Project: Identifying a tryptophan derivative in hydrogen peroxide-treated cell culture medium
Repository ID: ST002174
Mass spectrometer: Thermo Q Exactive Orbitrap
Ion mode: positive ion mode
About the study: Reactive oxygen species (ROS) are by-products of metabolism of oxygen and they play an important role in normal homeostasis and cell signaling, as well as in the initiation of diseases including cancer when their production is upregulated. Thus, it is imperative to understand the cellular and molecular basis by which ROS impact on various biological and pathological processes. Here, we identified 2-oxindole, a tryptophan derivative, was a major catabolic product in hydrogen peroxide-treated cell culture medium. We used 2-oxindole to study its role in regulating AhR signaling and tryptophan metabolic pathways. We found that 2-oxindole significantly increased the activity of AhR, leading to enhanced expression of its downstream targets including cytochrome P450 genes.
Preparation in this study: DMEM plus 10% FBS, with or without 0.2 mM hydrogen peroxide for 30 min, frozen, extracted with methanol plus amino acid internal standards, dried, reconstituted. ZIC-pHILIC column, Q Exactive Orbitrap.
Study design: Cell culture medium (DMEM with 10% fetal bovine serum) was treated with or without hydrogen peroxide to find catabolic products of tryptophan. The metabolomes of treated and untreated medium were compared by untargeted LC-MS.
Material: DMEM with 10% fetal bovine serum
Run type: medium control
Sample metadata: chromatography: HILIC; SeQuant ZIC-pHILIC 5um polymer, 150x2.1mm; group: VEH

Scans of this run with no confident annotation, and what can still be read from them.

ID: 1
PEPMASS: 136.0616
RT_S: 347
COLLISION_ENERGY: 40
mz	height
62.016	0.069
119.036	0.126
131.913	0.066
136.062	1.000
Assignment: Composition C5H6N5+; not identified further. This scan alone may not settle the call.

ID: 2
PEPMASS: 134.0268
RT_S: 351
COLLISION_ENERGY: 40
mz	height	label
52.002	0.050
55.935	0.052
58.996	0.091	C2H3S+ (loss of C2H5NO2)
88.022	1.000	C3H6NS+ (loss of CH2O2)
134.027	0.119	C4H8NO2S+ (precursor)
Assignment: C4H8NO2S+; most likely C4H7NO2S as [M+H]+. No structure assigned. Likely class: Carboxylic acids and derivatives.
Ranked candidates for C4H7NO2S [M+H]+: Thiazolidine-4-carboxylic acid, O=C(O)C1CSCN1, p=44%; 1,3-thiazolidine-2-carboxylic acid, O=C(O)C1NCCS1, p=7%; not listed, p=49%

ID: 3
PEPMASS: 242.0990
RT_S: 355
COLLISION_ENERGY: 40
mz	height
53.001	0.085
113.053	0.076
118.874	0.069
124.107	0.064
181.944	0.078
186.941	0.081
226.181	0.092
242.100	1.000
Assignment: Ion formula probably C9H17NNaO5+. Another ion of the same compound would help confirm this.

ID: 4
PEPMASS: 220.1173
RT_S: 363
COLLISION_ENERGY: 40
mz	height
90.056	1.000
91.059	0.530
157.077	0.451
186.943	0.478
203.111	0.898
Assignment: C9H18NO5+; most likely C9H17NO5 as [M+H]+. No structure assigned.

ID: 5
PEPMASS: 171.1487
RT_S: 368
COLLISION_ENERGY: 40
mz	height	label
53.014	0.068	C2HN2+
55.069	0.071
57.986	0.072
58.066	0.507	C3H8N+
72.045	0.100	C3H6NO+ (loss of C6H13N)
89.071	0.152	C3H9N2O+ (loss of C6H10)
96.081	0.080	C6H10N+ (loss of C3H9NO)
154.121	0.079
171.149	1.000	C9H19N2O+ (precursor)
Assignment: C9H19N2O+; most likely C9H18N2O as [M+H]+. No structure assigned. The spectrum may be mixed.
Ranked candidates for C9H18N2O [M+H]+: CC1(C)CC(=NO)CC(C)(C)N1, p=6%; 6-amino-N-cyclopropylhexanamide, NCCCCCC(=O)NC1CC1, p=4%; not listed, p=90%

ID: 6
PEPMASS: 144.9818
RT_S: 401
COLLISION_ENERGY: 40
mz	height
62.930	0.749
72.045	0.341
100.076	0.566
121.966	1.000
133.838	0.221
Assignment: Likely inorganic or metal-containing ion.

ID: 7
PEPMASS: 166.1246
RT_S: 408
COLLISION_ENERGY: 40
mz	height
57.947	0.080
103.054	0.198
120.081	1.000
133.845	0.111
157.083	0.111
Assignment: No formula scored well. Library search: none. The spectrum may be mixed.

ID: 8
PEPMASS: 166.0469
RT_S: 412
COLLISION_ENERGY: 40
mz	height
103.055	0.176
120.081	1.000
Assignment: No formula scored well. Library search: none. The spectrum may be mixed.

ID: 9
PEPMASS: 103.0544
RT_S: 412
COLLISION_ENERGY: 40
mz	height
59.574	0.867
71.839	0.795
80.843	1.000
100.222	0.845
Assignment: Ion formula probably C8H7+. May be an in-source fragment. Some main peaks are unassigned, so the spectrum may be mixed.

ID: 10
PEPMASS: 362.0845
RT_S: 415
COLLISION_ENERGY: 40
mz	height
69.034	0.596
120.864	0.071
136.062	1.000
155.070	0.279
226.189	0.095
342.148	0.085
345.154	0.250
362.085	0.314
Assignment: No formula scored well. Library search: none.

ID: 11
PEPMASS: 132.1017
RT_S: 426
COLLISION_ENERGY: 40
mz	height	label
63.704	0.059
83.670	0.061
86.097	1.000	C5H12N+ (loss of CH2O2)
100.530	0.074
107.184	0.065
111.870	0.071
Assignment: C6H14NO2+; most likely C6H13NO2 as [M+H]+. No structure assigned. This scan alone may not settle the call.
Ranked candidates for C6H13NO2 [M+H]+: Leucine, CC(C)CC(N)C(=O)O, p=25%; not listed, p=75%

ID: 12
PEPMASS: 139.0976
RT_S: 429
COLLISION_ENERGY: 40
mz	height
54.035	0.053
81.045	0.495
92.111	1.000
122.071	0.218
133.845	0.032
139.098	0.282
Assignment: Composition C6H11N4+; not identified further. Some main peaks are unassigned, so the spectrum may be mixed. The spectrum may be mixed.

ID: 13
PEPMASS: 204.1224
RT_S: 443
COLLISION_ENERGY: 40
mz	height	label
51.440	0.253
65.994	0.233
75.285	0.279
85.029	1.000	C4H5O2+
Assignment: Composition C9H18NO4+; not identified further. This scan alone may not settle the call.

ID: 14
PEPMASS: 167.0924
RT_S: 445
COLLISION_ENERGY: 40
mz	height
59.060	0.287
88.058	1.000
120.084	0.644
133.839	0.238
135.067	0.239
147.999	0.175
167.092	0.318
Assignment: Losses from the precursor: CH4O to 135.067. No formula scored well. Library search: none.

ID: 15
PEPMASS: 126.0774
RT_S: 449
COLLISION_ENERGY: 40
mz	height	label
50.902	0.020
54.036	0.021
55.030	0.052	C2H3N2+ (loss of C2H5N3)
82.040	0.104	C3H4N3+ (loss of CH4N2)
99.067	0.032
109.051	0.117	C4H5N4+ (loss of NH3)
109.111	0.023
111.956	0.020
119.065	0.024
126.077	1.000	C4H8N5+ (precursor)
Assignment: Tentatively pyrimidine-4,5,6-triamine, Nc1ncnc(N)c1N (C4H7N5, [M+H]+).
Ranked candidates for C4H7N5 [M+H]+: pyrimidine-4,5,6-triamine, Nc1ncnc(N)c1N, p=52%; not listed, p=48%

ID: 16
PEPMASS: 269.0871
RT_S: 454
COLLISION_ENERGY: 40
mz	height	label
137.046	1.000	C5H5N4O+
150.865	0.261
150.880	0.229
226.195	0.302
Assignment: Ion formula probably C10H13N4O5+.
Ranked candidates for C10H12N4O5 [M+H]+: Inosine, O=c1nc[nH]c2c1ncn2C1OC(CO)C(O)C1O, p=32%; not listed, p=68%

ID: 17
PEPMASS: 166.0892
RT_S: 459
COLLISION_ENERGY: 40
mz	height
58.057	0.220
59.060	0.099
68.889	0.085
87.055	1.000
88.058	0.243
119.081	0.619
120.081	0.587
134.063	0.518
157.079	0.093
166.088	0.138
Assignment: Losses from the precursor: CH4O to 134.063. No formula scored well. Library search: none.

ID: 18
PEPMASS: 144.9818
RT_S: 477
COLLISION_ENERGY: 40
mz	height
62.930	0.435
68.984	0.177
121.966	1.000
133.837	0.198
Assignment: Likely inorganic or metal-containing ion.

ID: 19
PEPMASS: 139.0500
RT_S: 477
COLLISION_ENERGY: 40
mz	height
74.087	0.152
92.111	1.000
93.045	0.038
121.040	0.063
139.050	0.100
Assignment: Composition C6H7N2O2+; not identified further. Some main peaks are unassigned, so the spectrum may be mixed. The spectrum may be mixed.

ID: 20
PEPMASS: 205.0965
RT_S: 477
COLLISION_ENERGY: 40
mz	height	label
91.055	0.055	C7H7+
115.054	0.054	C9H7+ (loss of C2H6N2O2)
118.065	0.232	C8H8N+ (loss of C3H5NO2)
143.073	0.056
144.080	0.057
146.060	0.339	C9H8NO+ (loss of C2H5NO)
188.071	1.000	C11H10NO2+ (loss of NH3)
Assignment: Likely Tryptophan, NC(Cc1c[nH]c2ccccc12)C(=O)O (C11H12N2O2, [M+H]+).
Ranked candidates for C11H12N2O2 [M+H]+: Tryptophan, NC(Cc1c[nH]c2ccccc12)C(=O)O, p=82%; not listed, p=18%

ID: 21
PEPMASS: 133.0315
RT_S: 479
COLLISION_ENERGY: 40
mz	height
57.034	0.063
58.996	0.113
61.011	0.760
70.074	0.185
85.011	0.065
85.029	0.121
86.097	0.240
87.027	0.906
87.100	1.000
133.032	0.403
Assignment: Losses from the precursor: CH2O2 to 87.027, CH4S to 85.029. No formula scored well. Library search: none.

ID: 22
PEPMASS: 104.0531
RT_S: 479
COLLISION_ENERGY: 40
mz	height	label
56.050	0.302	C3H6N+ (loss of CH4S)
57.035	0.119
61.011	1.000	C2H5S+ (loss of C2H5N)
65.585	0.126
76.500	0.116
100.529	0.157
Assignment: C4H10NS+; most likely C4H9NS as [M+H]+. No structure assigned. This scan alone may not settle the call.
Ranked candidates for C4H9NS [M+H]+: CSCCC=N (in silico), p=15%; 1-(methylsulfanylmethyl)aziridine, CSCN1CC1, p=9%; N-(methylsulfanylmethyl)ethenamine, C=CNCSC, p=5%; not listed, p=71%

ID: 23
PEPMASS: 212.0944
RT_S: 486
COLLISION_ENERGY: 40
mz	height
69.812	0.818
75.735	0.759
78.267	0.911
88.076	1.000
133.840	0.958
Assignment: Composition C7H18NO4S+; not identified further. This scan alone may not settle the call. Some main peaks are unassigned, so the spectrum may be mixed.

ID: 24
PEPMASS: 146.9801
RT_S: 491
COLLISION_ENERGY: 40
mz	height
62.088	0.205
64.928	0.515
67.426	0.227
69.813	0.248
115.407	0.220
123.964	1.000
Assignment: Likely inorganic or metal-containing ion. This scan alone may not settle the call.

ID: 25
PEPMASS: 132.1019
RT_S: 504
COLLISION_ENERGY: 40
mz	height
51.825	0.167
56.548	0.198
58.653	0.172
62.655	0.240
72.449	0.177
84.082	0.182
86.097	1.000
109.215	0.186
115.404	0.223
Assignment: Composition C6H14NO2+; not identified further. This scan alone may not settle the call. Some main peaks are unassigned, so the spectrum may be mixed.

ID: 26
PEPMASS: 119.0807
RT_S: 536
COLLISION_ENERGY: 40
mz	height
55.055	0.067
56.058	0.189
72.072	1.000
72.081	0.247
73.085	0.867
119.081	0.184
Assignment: No formula scored well. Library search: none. The spectrum may be mixed.

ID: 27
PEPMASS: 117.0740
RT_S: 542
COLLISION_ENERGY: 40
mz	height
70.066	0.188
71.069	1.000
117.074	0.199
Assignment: Ion formula probably C5H10NO2+. What was isolated is the M+1 isotope of that ion.

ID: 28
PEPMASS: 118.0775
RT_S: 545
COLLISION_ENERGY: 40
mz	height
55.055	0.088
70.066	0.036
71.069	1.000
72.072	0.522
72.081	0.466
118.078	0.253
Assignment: Losses from the precursor: CH2O2 to 72.072. No formula scored well. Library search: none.

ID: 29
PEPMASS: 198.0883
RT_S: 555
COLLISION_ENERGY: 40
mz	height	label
52.606	0.060
69.811	0.067
72.081	0.144	C4H10N+
80.400	0.067
93.235	0.058
100.113	1.000	C6H14N+ (loss of H3PO4)
115.402	0.071
198.088	0.181	C6H17NO4P+ (precursor)
Assignment: C6H17NO4P+; most likely C6H16NO4P as [M+H]+. No structure assigned. Likely class: Organic phosphoric acids and derivatives.

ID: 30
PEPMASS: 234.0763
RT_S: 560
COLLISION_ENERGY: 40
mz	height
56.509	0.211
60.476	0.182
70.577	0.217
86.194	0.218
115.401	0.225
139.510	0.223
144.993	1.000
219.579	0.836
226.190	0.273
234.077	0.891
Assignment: Ion formula probably C7H17NNaO4S+. This scan alone may not settle the call. Some main peaks are unassigned, so the spectrum may be mixed.

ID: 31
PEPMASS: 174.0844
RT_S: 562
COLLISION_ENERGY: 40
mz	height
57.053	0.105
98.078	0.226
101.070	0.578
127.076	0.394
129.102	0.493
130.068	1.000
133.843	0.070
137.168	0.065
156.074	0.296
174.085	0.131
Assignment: Losses from the precursor: H2O to 156.074. No formula scored well. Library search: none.

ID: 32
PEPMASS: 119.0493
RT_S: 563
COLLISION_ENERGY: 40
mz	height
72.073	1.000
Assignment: Ion formula probably C8H7O+. Another ion of the same compound would help confirm this. Some main peaks are unassigned, so the spectrum may be mixed. The spectrum may be mixed.

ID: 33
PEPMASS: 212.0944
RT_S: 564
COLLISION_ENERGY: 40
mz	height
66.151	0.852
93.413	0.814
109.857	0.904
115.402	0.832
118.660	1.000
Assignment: Composition C7H18NO4S+; not identified further. This scan alone may not settle the call. Some main peaks are unassigned, so the spectrum may be mixed.

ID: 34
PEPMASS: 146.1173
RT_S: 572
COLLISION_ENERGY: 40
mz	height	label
51.200	0.227
60.082	0.512	C3H10N+ (loss of C4H6O2)
62.656	0.263
87.045	1.000	C4H7O2+ (loss of C3H9N)
117.348	0.233
119.669	0.229
146.117	0.868	C7H16NO2+ (precursor)
Assignment: Composition C7H16NO2+; not identified further.
Ranked candidates for C7H16NO2 [M]+: Deoxycarnitine, C[N+](C)(C)CCCC(=O)O, p=41%; Acetylcholine, CC(=O)OCC[N+](C)(C)C, p=32%; not listed, p=27%
